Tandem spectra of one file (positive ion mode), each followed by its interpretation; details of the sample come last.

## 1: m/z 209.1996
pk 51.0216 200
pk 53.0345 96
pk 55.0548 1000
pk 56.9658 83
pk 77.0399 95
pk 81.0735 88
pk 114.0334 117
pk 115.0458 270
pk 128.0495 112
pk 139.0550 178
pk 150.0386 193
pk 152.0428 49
Ion formula C13H25N2+; adduct and structure open. A better scan would help confirm this. RT 96 s.
Peaks: 77.0399 C6H5+; 55.0548 C4H7+; 51.0216 C4H3+
Candidates for C13H24N2 [M+H]+, with the chance of each: N,N'-dicyclohexylmethanimidamide, C(=NC1CCCCC1)NC1CCCCC1 0.13; not listed 0.87

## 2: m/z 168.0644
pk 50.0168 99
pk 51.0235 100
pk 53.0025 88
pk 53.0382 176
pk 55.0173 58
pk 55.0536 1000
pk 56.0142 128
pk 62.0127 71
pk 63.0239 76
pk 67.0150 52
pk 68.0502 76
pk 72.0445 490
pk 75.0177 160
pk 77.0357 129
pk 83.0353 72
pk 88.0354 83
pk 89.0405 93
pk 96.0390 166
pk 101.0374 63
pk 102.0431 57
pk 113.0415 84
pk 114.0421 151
Ion C8H10NO3+, likely [M+H]+ of C8H9NO3; structure open. RT 97 s.
Peaks: 72.0445 C3H6NO+ (loss of C5H4O2); 68.0502 C4H6N+; 63.0239 C5H3+; 56.0142 C2H2NO+; 55.0536 C4H7+; 55.0173 C3H3O+; 53.0382 C4H5+; 53.0025 C3HO+; 51.0235 C4H3+

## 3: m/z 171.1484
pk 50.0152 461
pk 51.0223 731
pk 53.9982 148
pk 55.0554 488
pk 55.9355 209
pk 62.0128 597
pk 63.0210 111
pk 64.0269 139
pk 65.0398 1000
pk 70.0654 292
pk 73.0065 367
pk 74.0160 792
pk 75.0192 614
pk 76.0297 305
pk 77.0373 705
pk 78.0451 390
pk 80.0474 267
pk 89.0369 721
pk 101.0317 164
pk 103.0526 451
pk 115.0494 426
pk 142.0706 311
Ion C9H19N2O+, likely [M+H]+ of C9H18N2O; structure open. A better scan would help confirm this. RT 99 s.
Peaks: 89.0369 C7H5+ (loss of C2H14N2O); 77.0373 C6H5+ (loss of C3H14N2O); 70.0654 C4H8N+; 65.0398 C5H5+; 55.0554 C4H7+; 53.9982 C2NO+; 51.0223 C4H3+

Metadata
Sample origin: Antarctic bacteria
Mass spectrometer: Agilent QTOF
Run details: treatment: sodium nitroprusside (SNP); medium: IMA
Data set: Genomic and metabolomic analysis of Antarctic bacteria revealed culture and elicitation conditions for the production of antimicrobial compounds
Keywords: Metabolome, Antarctic, Bacteria
